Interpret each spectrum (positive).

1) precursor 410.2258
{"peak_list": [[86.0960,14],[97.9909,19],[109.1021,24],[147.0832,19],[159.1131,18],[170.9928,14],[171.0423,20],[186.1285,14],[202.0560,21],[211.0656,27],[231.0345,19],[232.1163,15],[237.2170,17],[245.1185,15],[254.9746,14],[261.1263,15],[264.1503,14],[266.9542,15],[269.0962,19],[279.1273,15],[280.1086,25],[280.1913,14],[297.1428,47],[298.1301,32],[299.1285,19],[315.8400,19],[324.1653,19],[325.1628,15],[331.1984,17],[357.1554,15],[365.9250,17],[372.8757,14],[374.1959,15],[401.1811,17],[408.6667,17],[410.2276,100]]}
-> Ion C18H33N3NaO6+, likely [M+Na]+ of C18H33N3O6; structure open. Another ion of the same compound would help confirm this. (p = 0.88). RT = 3.3 min

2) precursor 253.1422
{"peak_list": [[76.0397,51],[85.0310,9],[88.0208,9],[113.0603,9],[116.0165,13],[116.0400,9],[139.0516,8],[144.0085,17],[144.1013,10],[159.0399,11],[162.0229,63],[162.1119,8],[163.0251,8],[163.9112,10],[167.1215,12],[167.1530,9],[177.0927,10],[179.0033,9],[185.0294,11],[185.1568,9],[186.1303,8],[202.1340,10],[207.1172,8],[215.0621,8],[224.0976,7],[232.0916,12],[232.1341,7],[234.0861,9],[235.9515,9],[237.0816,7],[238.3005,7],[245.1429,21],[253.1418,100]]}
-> Ion formula probably C12H22NaO4+. This scan alone may not settle the call. Some main peaks are unassigned, so the spectrum may be mixed. RT = 3.1 min

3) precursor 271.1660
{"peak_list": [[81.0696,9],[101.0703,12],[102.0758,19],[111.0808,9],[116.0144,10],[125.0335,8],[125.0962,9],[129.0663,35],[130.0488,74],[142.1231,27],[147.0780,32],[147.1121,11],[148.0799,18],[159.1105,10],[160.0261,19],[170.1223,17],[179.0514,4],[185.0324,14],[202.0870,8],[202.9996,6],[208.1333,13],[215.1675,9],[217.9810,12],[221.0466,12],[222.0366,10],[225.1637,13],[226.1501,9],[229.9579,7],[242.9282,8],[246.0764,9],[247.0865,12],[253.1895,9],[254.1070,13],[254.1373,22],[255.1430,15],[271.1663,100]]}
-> Losses from the precursor: C5H7NO3 to 142.1231. Fragment formulas: 130.0488 C5H8NO3+, 129.0663 C5H9N2O2+. Ion C13H23N2O4+, likely [M+H]+ of C13H22N2O4; structure open. Likely class: Carboxylic acids and derivatives. (p = 0.81). RT = 3.1 min

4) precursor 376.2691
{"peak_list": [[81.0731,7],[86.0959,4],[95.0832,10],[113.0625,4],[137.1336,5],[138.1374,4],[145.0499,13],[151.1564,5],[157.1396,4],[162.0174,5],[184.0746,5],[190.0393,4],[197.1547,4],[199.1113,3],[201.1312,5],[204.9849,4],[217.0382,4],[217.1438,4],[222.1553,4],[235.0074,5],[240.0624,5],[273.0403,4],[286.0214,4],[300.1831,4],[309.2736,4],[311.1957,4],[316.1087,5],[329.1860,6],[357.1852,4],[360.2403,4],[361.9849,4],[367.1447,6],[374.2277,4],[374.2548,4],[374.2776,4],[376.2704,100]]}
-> Small ions: 137.1336 C10H17+, 86.0959 C5H12N+. RT = 3.3 min

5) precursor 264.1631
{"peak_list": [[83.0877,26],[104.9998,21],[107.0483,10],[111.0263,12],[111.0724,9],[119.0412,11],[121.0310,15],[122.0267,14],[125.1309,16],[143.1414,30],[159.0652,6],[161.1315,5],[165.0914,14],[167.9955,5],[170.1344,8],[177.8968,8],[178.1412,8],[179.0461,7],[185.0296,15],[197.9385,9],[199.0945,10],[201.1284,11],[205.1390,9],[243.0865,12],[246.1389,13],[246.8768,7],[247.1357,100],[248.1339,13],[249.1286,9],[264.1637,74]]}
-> Losses from the precursor: NH3 to 247.1357. Small ions: 125.1309 C9H17+. Formula candidates: C12H26NO3S+ 0.32. RT = 3.3 min

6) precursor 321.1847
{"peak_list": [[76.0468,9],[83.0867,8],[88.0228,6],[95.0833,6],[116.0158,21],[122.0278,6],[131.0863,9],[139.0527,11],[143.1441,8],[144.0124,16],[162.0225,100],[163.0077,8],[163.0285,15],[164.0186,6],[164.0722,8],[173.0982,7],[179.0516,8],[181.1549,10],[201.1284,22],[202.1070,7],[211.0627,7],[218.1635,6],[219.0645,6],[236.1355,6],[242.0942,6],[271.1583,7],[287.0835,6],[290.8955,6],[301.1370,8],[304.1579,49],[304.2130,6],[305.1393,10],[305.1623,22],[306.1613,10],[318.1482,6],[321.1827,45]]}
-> Losses from the precursor: NH3 to 304.1579. Formula candidates: C14H29N2O4S+ 0.70. If right, neutral C14H28N2O4S, [M+H]+. Under C14H29N2O4S+: main product ions: 304.1579 C14H26NO4S+, 162.0225 C5H8NO3S+, 144.0124 C5H6NO2S+, 143.1441 C9H19O+, 131.0863 C10H11+, 116.0158 C4H6NOS+. RT = 3.3 min

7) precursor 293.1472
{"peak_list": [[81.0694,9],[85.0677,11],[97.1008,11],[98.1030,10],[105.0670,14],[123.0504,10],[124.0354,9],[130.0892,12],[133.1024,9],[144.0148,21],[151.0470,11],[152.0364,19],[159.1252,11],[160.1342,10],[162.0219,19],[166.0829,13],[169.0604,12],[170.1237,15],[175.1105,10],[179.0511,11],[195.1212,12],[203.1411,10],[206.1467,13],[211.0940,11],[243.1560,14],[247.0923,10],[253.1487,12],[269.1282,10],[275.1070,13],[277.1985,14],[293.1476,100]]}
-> Ion C13H22N2NaO4+, likely [M+Na]+ of C13H22N2O4; structure open. Likely class: Carboxylic acids and derivatives. Another ion of the same compound would help confirm this. (p = 0.75). RT = 3.1 min

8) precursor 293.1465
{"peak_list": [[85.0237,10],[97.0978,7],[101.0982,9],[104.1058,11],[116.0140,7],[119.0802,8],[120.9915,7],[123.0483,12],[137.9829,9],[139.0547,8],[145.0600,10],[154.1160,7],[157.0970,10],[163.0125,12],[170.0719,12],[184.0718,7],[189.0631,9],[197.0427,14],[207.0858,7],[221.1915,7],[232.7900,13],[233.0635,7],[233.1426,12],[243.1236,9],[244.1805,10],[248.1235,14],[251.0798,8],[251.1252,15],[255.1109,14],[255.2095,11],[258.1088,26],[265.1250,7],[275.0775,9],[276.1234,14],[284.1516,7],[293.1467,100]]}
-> Losses from the precursor: H2O + NH3 to 258.1088, CH3NO to 248.1235. Ion C13H22N2NaO4+, likely [M+Na]+ of C13H22N2O4; structure open. Likely class: Carboxylic acids and derivatives. Another ion of the same compound would help confirm this. (p = 0.77). RT = 3.2 min

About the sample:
Organism: Homo sapiens
Instrument: maXis
Preparation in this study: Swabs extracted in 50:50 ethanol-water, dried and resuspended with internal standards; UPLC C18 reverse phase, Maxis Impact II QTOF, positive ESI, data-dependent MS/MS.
Time: Week 7
Method: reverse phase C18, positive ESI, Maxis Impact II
Clinical group: healthy
Material: skin swab, armpit
Dataset: Lululemon clothes study
